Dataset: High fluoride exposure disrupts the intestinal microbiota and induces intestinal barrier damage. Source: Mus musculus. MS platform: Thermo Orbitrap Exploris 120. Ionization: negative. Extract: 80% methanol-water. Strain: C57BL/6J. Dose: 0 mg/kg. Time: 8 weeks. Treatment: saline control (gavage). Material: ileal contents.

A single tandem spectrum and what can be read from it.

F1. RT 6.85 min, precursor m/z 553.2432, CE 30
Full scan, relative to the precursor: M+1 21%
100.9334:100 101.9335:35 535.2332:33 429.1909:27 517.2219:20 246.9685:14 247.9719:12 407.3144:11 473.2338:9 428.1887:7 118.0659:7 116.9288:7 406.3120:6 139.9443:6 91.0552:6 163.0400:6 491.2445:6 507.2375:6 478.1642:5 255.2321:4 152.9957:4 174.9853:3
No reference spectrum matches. No confident formula. Precursor loses H2O to 535.2332, 2 H2O to 517.2219.
